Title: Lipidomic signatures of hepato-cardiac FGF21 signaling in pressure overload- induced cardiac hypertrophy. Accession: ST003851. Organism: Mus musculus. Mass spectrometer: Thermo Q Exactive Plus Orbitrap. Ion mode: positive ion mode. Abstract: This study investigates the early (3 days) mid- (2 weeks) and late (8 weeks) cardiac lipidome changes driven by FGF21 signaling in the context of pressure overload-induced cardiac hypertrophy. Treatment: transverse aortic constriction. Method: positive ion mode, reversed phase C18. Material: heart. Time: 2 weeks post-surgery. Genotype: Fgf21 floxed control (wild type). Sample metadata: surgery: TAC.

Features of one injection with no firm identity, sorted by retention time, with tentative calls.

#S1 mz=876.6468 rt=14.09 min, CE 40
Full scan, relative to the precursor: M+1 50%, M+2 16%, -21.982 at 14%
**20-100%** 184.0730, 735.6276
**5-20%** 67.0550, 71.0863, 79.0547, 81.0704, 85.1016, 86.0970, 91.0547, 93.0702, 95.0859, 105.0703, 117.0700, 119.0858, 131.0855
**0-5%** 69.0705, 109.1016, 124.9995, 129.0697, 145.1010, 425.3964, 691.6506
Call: Composition C51H91NO8P+; not identified further.

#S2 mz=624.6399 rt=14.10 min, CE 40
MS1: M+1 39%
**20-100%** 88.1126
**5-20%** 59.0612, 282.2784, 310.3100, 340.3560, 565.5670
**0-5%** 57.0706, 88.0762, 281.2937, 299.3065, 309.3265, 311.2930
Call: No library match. Formula candidates: C44H82N+ 0.17. By mass alone: 88.1126 C5H14N+, 59.0612 C2H7N2+.

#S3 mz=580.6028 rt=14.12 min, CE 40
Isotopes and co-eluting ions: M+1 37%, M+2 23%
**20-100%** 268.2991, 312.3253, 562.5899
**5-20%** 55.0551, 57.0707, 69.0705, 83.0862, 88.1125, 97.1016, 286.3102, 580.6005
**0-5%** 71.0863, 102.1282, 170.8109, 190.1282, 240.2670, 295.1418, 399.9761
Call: Ion C38H78NO2+, likely [M+H]+ of C38H77NO2; structure open.

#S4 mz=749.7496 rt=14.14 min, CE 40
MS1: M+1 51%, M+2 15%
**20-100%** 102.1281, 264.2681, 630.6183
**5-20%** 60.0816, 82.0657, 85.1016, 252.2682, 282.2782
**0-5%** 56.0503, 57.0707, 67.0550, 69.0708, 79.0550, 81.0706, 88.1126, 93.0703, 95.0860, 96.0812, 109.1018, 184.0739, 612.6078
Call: A weak lead: Cer 48:2;O2, C48H93NO3, [M+NH4]+. (p = 0.60).
Peaks: 60.0816 = C3H10N+; 79.0550 = C6H7+; 81.0706 = C6H9+; 82.0657 = C5H8N+; 85.1016 = C6H13+; 102.1281 = C6H16N+; 252.2682 = C17H34N+; 264.2681 = C18H34N+

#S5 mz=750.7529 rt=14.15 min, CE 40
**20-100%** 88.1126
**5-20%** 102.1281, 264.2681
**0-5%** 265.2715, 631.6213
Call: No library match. No confident formula. By mass alone: 102.1281 C6H16N+, 88.1126 C5H14N+. The spectrum may be mixed.

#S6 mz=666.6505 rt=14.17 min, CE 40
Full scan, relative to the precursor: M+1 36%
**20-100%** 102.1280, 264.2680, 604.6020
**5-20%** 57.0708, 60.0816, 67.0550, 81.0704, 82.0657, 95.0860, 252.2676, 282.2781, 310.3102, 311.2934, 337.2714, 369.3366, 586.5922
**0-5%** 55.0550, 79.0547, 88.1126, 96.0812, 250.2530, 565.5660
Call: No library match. Formula candidates: C46H84NO+ 0.17. By mass alone: 102.1280 C6H16N+, 95.0860 C7H11+, 82.0657 C5H8N+, 81.0704 C6H9+, 67.0550 C5H7+, 60.0816 C3H10N+, 57.0708 C4H9+.

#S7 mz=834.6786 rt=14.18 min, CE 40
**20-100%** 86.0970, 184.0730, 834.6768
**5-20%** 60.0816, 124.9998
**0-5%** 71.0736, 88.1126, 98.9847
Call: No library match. No confident formula. By mass alone: 86.0970 C5H12N+, 60.0816 C3H10N+. The spectrum may be mixed.

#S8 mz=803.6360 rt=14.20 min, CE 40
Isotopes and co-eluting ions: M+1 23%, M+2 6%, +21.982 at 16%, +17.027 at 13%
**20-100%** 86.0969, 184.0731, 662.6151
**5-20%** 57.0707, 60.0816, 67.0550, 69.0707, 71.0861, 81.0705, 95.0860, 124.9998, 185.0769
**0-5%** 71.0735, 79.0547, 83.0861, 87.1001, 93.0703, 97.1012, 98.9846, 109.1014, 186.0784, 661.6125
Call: Composition C45H89NO8P+; not identified further. Likely class: Glycerophospholipids. What was isolated is the M+1 isotope of that ion. (p = 0.96)

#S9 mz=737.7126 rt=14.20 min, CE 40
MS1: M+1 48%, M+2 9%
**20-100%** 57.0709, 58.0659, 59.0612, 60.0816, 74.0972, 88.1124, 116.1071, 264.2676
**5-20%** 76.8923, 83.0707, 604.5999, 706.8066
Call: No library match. Formula candidates: C46H93N2O4+ 0.71. If C46H93N2O4+: fragment formulas: 116.1071 C6H14NO+, 88.1124 C5H14N+, 74.0972 C4H12N+, 60.0816 C3H10N+, 59.0612 C2H7N2+, 58.0659 C3H8N+, 57.0709 C4H9+.

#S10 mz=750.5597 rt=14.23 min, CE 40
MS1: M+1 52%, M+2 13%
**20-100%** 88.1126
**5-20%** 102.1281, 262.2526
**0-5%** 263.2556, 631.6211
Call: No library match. No confident formula. By mass alone: 102.1281 C6H16N+, 88.1126 C5H14N+.

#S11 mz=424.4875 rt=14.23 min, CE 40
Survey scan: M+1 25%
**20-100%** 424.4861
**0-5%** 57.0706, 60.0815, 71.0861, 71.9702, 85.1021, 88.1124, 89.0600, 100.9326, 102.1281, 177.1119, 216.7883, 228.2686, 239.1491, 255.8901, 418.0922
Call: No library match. Formula candidates: C29H62N+ 0.78. If C29H62N+: main product ions: 228.2686 C15H34N+, 102.1281 C6H16N+, 88.1124 C5H14N+, 85.1021 C6H13+, 71.0861 C5H11+, 60.0815 C3H10N+, 57.0706 C4H9+.

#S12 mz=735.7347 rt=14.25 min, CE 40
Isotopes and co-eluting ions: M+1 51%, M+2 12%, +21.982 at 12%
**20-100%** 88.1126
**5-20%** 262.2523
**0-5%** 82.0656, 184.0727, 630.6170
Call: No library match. Formula candidates: C47H95N2O3+ 0.24. By mass alone: 88.1126 C5H14N+.

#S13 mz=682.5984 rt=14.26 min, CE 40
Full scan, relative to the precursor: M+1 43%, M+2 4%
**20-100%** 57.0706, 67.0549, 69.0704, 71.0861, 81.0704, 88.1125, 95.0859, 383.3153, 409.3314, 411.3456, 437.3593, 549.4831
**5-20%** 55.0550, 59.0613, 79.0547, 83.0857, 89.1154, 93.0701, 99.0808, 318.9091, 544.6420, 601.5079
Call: Ion formula probably C41H80NO6+. (p = 0.82).
Peaks: 55.0550 = C4H7+; 57.0706 = C4H9+; 67.0549 = C5H7+; 69.0704 = C5H9+; 71.0861 = C5H11+; 79.0547 = C6H7+; 81.0704 = C6H9+; 83.0857 = C6H11+; 93.0701 = C7H9+; 95.0859 = C7H11+; 99.0808 = C6H11O+; 383.3153 = C23H43O4+; 409.3314 = C25H45O4+

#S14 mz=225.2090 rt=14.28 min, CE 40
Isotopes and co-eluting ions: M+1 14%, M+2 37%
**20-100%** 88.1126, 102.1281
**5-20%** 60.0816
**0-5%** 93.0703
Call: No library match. No confident formula. By mass alone: 102.1281 C6H16N+, 88.1126 C5H14N+, 60.0816 C3H10N+.

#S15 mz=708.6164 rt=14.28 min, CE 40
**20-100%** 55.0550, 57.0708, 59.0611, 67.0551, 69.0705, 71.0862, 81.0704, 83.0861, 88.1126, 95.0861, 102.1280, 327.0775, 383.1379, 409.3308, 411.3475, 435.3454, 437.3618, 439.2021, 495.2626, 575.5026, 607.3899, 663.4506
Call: Composition C43H82NO6+; not identified further. Likely class: Glycerolipids. A better scan would help confirm this. (p = 0.97) The spectrum may be mixed.
Peaks: 55.0550 = C4H7+; 57.0708 = C4H9+; 67.0551 = C5H7+; 69.0705 = C5H9+; 71.0862 = C5H11+; 81.0704 = C6H9+; 83.0861 = C6H11+; 95.0861 = C7H11+; 409.3308 = C25H45O4+; 411.3475 = C25H47O4+; 437.3618 = C27H49O4+; 575.5026 = C37H67O4+

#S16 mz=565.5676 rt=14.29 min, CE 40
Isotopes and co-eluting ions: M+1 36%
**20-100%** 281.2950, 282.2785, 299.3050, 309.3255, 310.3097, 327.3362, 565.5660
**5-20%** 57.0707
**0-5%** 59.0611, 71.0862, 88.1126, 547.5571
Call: Likely N-[2-(hexadecanoylamino)ethyl]octadecanamide, CCCCCCCCCCCCCCCCCC(=O)NCCNC(=O)CCCCCCCCCCCCCCC or a close isomer (C36H72N2O2, [M+H]+). Likely class: Fatty Acyls. (p = 0.73).
Chance of each structure for C36H72N2O2 [M+H]+: N-[2-(hexadecanoylamino)ethyl]octadecanamide, CCCCCCCCCCCCCCCCCC(=O)NCCNC(=O)CCCCCCCCCCCCCCC (73%); something else (27%)
Peaks: 57.0707 = C4H9+; 281.2950 = C18H37N2+; 282.2785 = C18H36NO+; 299.3050 = C18H39N2O+; 310.3097 = C20H40NO+; 327.3362 = C20H43N2O+; 565.5660 = C36H73N2O2+ precursor

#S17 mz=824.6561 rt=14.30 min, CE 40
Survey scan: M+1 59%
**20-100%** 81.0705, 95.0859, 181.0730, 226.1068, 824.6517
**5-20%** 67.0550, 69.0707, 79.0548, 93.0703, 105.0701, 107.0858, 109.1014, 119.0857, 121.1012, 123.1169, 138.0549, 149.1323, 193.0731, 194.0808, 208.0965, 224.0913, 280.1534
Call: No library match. No confident formula. By mass alone: 149.1323 C11H17+, 123.1169 C9H15+, 121.1012 C9H13+, 119.0857 C9H11+, 109.1014 C8H13+, 107.0858 C8H11+, 105.0701 C8H9+, 95.0859 C7H11+, 93.0703 C7H9+, 81.0705 C6H9+, 79.0548 C6H7+, 69.0707 C5H9+, 67.0550 C5H7+.

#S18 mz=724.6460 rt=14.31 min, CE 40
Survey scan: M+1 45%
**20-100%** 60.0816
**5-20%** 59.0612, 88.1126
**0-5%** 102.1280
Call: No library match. No confident formula. By mass alone: 88.1126 C5H14N+, 60.0816 C3H10N+, 59.0612 C2H7N2+.

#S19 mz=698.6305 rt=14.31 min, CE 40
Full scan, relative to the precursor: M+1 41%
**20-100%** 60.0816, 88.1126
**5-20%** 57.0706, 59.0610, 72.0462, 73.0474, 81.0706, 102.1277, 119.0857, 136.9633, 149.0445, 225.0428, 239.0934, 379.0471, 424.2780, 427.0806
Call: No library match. Formula candidates: C42H84NO6+ 0.71. If C42H84NO6+: peaks explained: 149.0445 C5H9O5+, 119.0857 C9H11+, 81.0706 C6H9+, 57.0706 C4H9+.

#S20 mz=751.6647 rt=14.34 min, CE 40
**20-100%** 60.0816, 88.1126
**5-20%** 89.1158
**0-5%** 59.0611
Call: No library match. No confident formula. By mass alone: 88.1126 C5H14N+, 60.0816 C3H10N+. The spectrum may be mixed.

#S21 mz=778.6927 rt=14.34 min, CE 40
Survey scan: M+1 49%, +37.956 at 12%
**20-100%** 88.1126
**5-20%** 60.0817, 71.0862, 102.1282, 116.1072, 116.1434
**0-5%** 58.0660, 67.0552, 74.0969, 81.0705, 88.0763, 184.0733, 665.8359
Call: Ion formula probably C48H92NO6+. A better scan would help confirm this. (p = 0.76).
Peaks: 58.0660 = C3H8N+; 60.0817 = C3H10N+; 71.0862 = C5H11+; 74.0969 = C4H12N+; 88.1126 = C5H14N+; 102.1282 = C6H16N+; 116.1072 = C6H14NO+; 116.1434 = C7H18N+

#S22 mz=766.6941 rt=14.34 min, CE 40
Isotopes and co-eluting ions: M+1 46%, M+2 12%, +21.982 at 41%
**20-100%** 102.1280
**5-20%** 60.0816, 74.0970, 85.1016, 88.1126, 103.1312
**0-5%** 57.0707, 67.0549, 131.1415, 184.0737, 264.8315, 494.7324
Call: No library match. No confident formula. By mass alone: 102.1280 C6H16N+, 88.1126 C5H14N+, 85.1016 C6H13+, 74.0970 C4H12N+, 60.0816 C3H10N+.
